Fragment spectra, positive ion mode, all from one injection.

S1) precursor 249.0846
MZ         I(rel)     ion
249.086    20.1       C10H14N2NaO4+ (precursor)
150.059    28.8
72.081     100.0      C4H10N+ (C6H4NNaO4 lost)
55.055     5.7        C4H7+ (C6H7N2NaO4 lost)
Interpretation: Tentatively PyroGlu-Pro, O=C1CCC(C(=O)N2CCCC2C(=O)O)N1 or a related isomer (C10H14N2O4, [M+Na]+). Another ion of the same compound would help confirm this. Estimated probability 0.54. The spectrum may be mixed. RT 196 s. Energy setting: 30.

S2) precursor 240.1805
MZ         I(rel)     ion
230.218    4.4
210.756    8.4
195.123    100.0      C8H19O5+ (C2H7N lost)
194.083    4.4
192.140    4.8
171.936    5.1
133.086    12.6
129.102    6.5
89.060     20.6       C4H9O2+ (C6H17NO3 lost)
84.081     19.1
70.065     9.8
Interpretation: Best ion formula, uncertain: C10H26NO5+. The call may need more than this one scan. Estimated probability 0.82. RT 205 s. Energy setting: 30.
Chance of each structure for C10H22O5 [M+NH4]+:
36% 3,6,9,12-Tetraoxatetradecan-1-ol, CCOCCOCCOCCOCCO
64% not listed

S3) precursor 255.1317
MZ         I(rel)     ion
255.132    100.0      C10H20N2NaO4+ (precursor)
237.123    2.4
232.131    3.1
211.106    6.9        C8H16N2NaO3+ (C2H4O lost)
210.112    5.8
142.048    11.8       C4H9NNaO3+ (C6H11NO lost)
130.086    3.4        C6H12NO2+ (C4H8NNaO2 lost)
126.055    4.0        C6H8NO2+ (C4H12NNaO2 lost)
116.070    2.4        C5H10NO2+ (C5H10NNaO2 lost)
110.071    3.1
97.101     1.4        C7H13+ (C3H7N2NaO4 lost)
86.097     3.9        C5H12N+ (C5H8NNaO4 lost)
84.081     13.1       C5H10N+ (C5H10NNaO4 lost)
83.086     1.7        C6H11+ (C4H9N2NaO4 lost)
72.081     1.8        C4H10N+ (C6H10NNaO4 lost)
70.065     4.5        C4H8N+ (C6H12NNaO4 lost)
69.070     2.2        C5H9+ (C5H11N2NaO4 lost)
57.070     1.8        C4H9+ (C6H11N2NaO4 lost)
Interpretation: Likely formula C10H20N2O4 ([M+Na]+, ion C10H20N2NaO4+). Estimated probability 0.87. RT 209 s. Energy setting: 30.

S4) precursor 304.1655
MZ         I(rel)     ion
229.118    41.8
201.124    100.0      C9H17N2O3+ (C7H5N lost)
184.097    4.3        C9H14NO3+ (C7H8N2 lost)
183.113    5.4        C9H15N2O2+ (C7H7NO lost)
155.118    6.7        C8H15N2O+ (C8H7NO2 lost)
86.097     65.7       C5H12N+
Interpretation: Best ion formula, uncertain: C16H22N3O3+. Another ion of the same compound would help confirm this. Estimated probability 0.62. The spectrum may be mixed. RT 211 s. Energy setting: 30.

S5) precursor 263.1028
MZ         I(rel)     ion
263.102    100.0      C13H15N2O4+ (precursor)
248.080    10.8       C12H12N2O4+•
245.140    19.0
245.093    19.2       C13H13N2O3+ (H2O lost)
227.082    18.1       C13H11N2O2+ (2 H2O lost)
210.056    5.9        C13H8NO2+ (2 H2O + NH3 lost)
204.090    53.6       C11H12N2O2+•
199.134    11.3
197.129    6.6
184.076    7.3        C12H10NO+ (CH5NO3 lost)
143.025    8.0
130.086    3.7
129.103    4.3
86.097     10.1
84.081     12.5       C5H10N+ (C8H5NO4 lost)
84.045     7.8        C4H6NO+ (C9H9NO3 lost)
72.081     8.2        C4H10N+ (C9H5NO4 lost)
70.065     8.3        C4H8N+ (C9H7NO4 lost)
Interpretation: Best ion formula, uncertain: C13H15N2O4+. Estimated probability 0.61. RT 213 s. Energy setting: 30.

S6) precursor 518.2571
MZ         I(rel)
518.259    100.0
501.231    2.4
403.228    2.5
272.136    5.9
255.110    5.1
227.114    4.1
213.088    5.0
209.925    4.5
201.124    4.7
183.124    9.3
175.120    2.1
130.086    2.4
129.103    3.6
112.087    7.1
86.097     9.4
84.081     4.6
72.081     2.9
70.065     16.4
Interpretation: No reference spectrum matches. Formula candidates: C20H36N7O9+, score 0.29. Neutral losses: NH3 to 501.231. Fragments with one fitting formula: 130.086 C6H12NO2+, 129.103 C6H13N2O+, 112.087 C5H10N3+, 86.097 C5H12N+, 84.081 C5H10N+, 72.081 C4H10N+, 70.065 C4H8N+. Possible markers: 86.097 (leucine or isoleucine immonium), 84.081 (lysine or pipecolate immonium), 70.065 (proline immonium). RT 214 s. Energy setting: 30.

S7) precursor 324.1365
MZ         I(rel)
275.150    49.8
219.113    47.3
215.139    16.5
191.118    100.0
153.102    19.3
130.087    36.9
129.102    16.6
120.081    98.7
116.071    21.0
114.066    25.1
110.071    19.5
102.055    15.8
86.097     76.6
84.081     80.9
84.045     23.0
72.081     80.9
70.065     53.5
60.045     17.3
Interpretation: Best ion formula, uncertain: C15H20N3O5+. What was isolated is the M+2 isotope of that ion. Estimated probability 0.77. The spectrum may be mixed. RT 218 s. Energy setting: 30.

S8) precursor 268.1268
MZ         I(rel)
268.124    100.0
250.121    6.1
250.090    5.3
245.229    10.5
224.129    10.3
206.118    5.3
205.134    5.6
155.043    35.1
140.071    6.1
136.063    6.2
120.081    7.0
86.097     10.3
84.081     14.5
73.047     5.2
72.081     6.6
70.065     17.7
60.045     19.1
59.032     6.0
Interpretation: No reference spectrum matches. Formula candidates: C10H19N3NaO4+, score 0.13. Fragments with one fitting formula: 140.071 C7H10NO2+, 86.097 C5H12N+, 84.081 C5H10N+, 72.081 C4H10N+, 70.065 C4H8N+, 60.045 C2H6NO+. Possible markers: 86.097 (leucine or isoleucine immonium), 84.081 (lysine or pipecolate immonium), 70.065 (proline immonium). RT 220 s. Energy setting: 30.

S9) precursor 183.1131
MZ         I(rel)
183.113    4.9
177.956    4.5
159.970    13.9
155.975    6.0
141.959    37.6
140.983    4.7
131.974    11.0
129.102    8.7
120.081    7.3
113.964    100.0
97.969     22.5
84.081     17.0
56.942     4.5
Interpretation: Best ion formula, uncertain: C9H15N2O2+. Possibly formed in the source. Much of the strong signal is not assigned to this ion. The spectrum may be mixed. RT 224 s. Energy setting: 30.

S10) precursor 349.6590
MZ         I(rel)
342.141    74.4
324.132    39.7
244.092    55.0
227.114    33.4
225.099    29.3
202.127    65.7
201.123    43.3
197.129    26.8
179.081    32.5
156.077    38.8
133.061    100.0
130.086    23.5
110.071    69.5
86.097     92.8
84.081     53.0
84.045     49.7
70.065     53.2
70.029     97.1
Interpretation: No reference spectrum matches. No confident formula. Fragments with one fitting formula: 130.086 C6H12NO2+, 110.071 C5H8N3+, 86.097 C5H12N+, 84.081 C5H10N+, 84.045 C4H6NO+, 70.065 C4H8N+, 70.029 C3H4NO+. Possible markers: 110.071 (histidine immonium), 86.097 (leucine or isoleucine immonium), 84.081 (lysine or pipecolate immonium). The spectrum may be mixed. RT 225 s. Energy setting: 30.

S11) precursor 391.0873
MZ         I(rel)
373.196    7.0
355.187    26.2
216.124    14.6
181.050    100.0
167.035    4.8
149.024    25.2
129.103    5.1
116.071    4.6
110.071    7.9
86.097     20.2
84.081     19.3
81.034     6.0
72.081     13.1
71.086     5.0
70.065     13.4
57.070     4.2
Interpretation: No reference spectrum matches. No confident formula. Fragments with one fitting formula: 129.103 C6H13N2O+, 110.071 C5H8N3+, 86.097 C5H12N+, 84.081 C5H10N+, 81.034 C5H5O+, 72.081 C4H10N+, 70.065 C4H8N+. Possible markers: 86.097 (leucine or isoleucine immonium), 84.081 (lysine or pipecolate immonium). RT 226 s. Energy setting: 30.

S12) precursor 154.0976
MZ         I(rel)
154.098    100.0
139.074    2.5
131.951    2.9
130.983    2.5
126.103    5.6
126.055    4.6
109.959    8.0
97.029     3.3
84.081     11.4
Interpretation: Best ion formula, uncertain: C7H12N3O+. RT 227 s. Energy setting: 30.

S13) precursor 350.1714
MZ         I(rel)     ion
350.172    100.0      C17H24N3O5+ (precursor)
217.137    11.9
203.122    10.4
201.088    18.0       C8H13N2O4+ (C9H11NO lost)
187.108    17.9       C8H15N2O3+ (C9H9NO2 lost)
179.082    8.9        C9H11N2O2+ (C8H13NO3 lost)
173.092    37.8       C7H13N2O3+ (C10H11NO2 lost)
150.059    11.8
128.071    13.0       C6H10NO2+
116.070    9.7        C5H10NO2+
110.071    16.1       C5H8N3+
104.053    12.8
86.097     37.6       C5H12N+
84.081     30.3       C5H10N+
84.045     9.0        C4H6NO+
72.081     8.5        C4H10N+
70.065     38.6       C4H8N+
70.029     13.5       C3H4NO+
Interpretation: Best ion formula, uncertain: C17H24N3O5+. Another ion of the same compound would help confirm this. Estimated probability 0.69. The spectrum may be mixed. RT 227 s. Energy setting: 30.

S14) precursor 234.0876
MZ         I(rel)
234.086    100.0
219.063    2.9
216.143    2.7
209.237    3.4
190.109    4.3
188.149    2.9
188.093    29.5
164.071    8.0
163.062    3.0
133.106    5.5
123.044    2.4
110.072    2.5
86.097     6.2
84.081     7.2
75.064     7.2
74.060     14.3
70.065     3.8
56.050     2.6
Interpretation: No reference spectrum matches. No confident formula. Fragments with one fitting formula: 123.044 C7H7O2+, 110.072 C5H8N3+, 86.097 C5H12N+, 84.081 C5H10N+, 74.060 C3H8NO+, 70.065 C4H8N+, 56.050 C3H6N+. Possible markers: 86.097 (leucine or isoleucine immonium), 84.081 (lysine or pipecolate immonium). RT 232 s. Energy setting: 30.

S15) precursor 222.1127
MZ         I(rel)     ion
222.112    20.7       C12H16NO3+ (precursor)
208.047    4.2
176.107    100.0      C11H14NO+ (CH2O2 lost)
158.097    15.3       C11H12N+ (CH2O2 + H2O lost)
Interpretation: Tentatively 2-(2-oxopropylamino)-3-phenylpropanoic acid, CC(=O)CNC(Cc1ccccc1)C(=O)O (C12H15NO3, [M+H]+). Estimated probability 0.55. RT 234 s. Energy setting: 30.
Chance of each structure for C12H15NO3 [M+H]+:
55% 2-(2-oxopropylamino)-3-phenylpropanoic acid, CC(=O)CNC(Cc1ccccc1)C(=O)O
45% not listed

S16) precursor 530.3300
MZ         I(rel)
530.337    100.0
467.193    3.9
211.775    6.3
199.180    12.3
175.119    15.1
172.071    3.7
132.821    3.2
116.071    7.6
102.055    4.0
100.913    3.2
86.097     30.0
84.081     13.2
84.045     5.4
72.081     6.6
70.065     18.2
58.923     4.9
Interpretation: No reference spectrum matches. No confident formula. Fragments with one fitting formula: 172.071 C6H10N3O3+, 116.071 C5H10NO2+, 102.055 C4H8NO2+, 86.097 C5H12N+, 84.081 C5H10N+, 72.081 C4H10N+, 70.065 C4H8N+. Possible markers: 86.097 (leucine or isoleucine immonium), 84.081 (lysine or pipecolate immonium), 70.065 (proline immonium). RT 238 s. Energy setting: 30.

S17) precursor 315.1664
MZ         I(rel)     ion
315.170    36.6
298.155    5.0
297.156    11.5       C13H21N4O4+ (H2O lost)
166.061    9.8        C7H8N3O2+ (C6H15NO3 lost)
130.065    7.1        C9H8N+ (C4H15N3O5 lost)
114.066    100.0      C4H8N3O+
72.081     4.5        C4H10N+
70.065     5.9        C4H8N+
Interpretation: Likely formula C13H22N4O5 ([M+H]+, ion C13H23N4O5+). A better scan would help confirm this. Estimated probability 0.80. RT 240 s. Energy setting: 30.

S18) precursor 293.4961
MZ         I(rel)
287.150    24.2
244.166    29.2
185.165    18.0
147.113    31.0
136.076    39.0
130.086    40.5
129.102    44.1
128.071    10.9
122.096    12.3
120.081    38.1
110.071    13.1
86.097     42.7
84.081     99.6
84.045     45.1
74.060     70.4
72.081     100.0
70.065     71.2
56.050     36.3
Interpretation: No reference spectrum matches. No confident formula. Fragments with one fitting formula: 86.097 C5H12N+, 84.081 C5H10N+, 84.045 C4H6NO+, 74.060 C3H8NO+, 72.081 C4H10N+, 70.065 C4H8N+, 56.050 C3H6N+. Possible markers: 86.097 (leucine or isoleucine immonium), 84.081 (lysine or pipecolate immonium), 84.045 (glutamate or glutamine fragment). RT 242 s. Energy setting: 30.

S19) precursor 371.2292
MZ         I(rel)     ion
371.229    100.0      C17H31N4O5+ (precursor)
353.110    7.9
225.082    13.0
224.079    5.6        C10H12N2O4+•
206.056    5.2
197.129    13.0       C10H17N2O2+ (C7H14N2O3 lost)
147.113    13.2       C6H15N2O2+
136.076    5.7        C8H10NO+
130.086    22.5       C6H12NO2+
129.103    14.3       C6H13N2O+
120.065    9.7        C4H10NO3+
116.071    8.7        C5H10NO2+
110.071    6.3        C5H8N3+
86.097     19.1       C5H12N+
84.081     35.2       C5H10N+
84.045     7.8        C4H6NO+
72.081     8.2        C4H10N+
70.065     23.5       C4H8N+
Interpretation: Best ion formula, uncertain: C17H31N4O5+. Estimated probability 0.59. RT 242 s. Energy setting: 30.

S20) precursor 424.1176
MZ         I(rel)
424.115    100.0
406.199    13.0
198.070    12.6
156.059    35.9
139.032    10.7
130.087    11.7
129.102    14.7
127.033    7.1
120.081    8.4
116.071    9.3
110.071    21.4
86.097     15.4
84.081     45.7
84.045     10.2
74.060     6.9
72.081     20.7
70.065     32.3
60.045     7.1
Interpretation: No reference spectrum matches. Formula candidates: C18H22N3O7S+, score 0.82. The first would be C18H21N3O7S as [M+H]+. Assuming C18H22N3O7S+: fragments: 198.070 C8H12N3OS+, 156.059 C6H10N3S+, 139.032 C6H7N2S+, 130.087 C6H12NO2+, 129.102 C6H13N2O+, 127.033 C5H7N2S+, 120.081 C8H10N+, 116.071 C5H10NO2+, 110.071 C5H8N3+, 86.097 C5H12N+, 84.081 C5H10N+, 84.045 C4H6NO+, 74.060 C3H8NO+, 72.081 C4H10N+, 70.065 C4H8N+, 60.045 C2H6NO+. RT 244 s. Energy setting: 30.

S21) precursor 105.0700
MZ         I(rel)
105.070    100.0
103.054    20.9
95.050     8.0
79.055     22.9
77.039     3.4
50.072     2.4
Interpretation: Ion formula C8H9+; adduct and structure open. Possibly formed in the source. RT 247 s. Energy setting: 30.

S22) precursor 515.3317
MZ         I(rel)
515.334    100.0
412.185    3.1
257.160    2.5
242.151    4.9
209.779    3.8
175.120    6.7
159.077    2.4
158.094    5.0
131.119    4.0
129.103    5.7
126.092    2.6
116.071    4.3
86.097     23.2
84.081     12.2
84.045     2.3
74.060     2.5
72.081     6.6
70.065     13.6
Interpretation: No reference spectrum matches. No confident formula. Fragments with one fitting formula: 159.077 C6H11N2O3+, 129.103 C6H13N2O+, 126.092 C7H12NO+, 116.071 C5H10NO2+, 84.081 C5H10N+, 84.045 C4H6NO+, 74.060 C3H8NO+, 72.081 C4H10N+, 70.065 C4H8N+. Possible markers: 84.081 (lysine or pipecolate immonium), 70.065 (proline immonium). RT 248 s. Energy setting: 30.

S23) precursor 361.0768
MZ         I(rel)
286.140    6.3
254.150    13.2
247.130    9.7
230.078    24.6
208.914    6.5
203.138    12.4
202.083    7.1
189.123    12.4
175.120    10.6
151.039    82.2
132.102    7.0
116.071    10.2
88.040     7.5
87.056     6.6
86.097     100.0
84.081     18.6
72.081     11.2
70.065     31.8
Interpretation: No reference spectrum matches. No confident formula. Fragments with one fitting formula: 132.102 C6H14NO2+, 116.071 C5H10NO2+, 88.040 C3H6NO2+, 87.056 C3H7N2O+, 86.097 C5H12N+, 84.081 C5H10N+, 72.081 C4H10N+, 70.065 C4H8N+. Possible markers: 84.081 (lysine or pipecolate immonium), 70.065 (proline immonium). The spectrum may be mixed. RT 249 s. Energy setting: 30.

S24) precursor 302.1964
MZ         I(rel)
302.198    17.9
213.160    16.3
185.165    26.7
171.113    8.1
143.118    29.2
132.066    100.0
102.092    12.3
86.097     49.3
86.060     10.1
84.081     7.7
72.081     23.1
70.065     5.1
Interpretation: Best ion formula, uncertain: C15H28NO5+. The call may need more than this one scan. Estimated probability 0.84. The spectrum may be mixed. RT 254 s. Energy setting: 30.

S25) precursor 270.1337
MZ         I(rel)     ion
270.134    100.0      C13H20NO5+ (precursor)
224.128    19.9       C12H18NO3+ (CH2O2 lost)
211.144    4.0
183.149    1.2
140.071    16.1       C7H10NO2+ (C6H10O3 lost)
85.065     7.2        C5H9O+ (C8H11NO4 lost)
67.054     1.7        C5H7+
Interpretation: Best ion formula, uncertain: C13H20NO5+. A better scan would help confirm this. Estimated probability 0.80. RT 260 s. Energy setting: 30.

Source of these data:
MS platform: Thermo Q Exactive Orbitrap
Preparation in this study: Intestinal contents lysed in acetonitrile/methanol/ammonium bicarbonate, proteins precipitated with methanol, dried and reconstituted; RPLC positive mode on Hypersil Gold C18, Q Exactive HF Orbitrap, 30 min gradient.
This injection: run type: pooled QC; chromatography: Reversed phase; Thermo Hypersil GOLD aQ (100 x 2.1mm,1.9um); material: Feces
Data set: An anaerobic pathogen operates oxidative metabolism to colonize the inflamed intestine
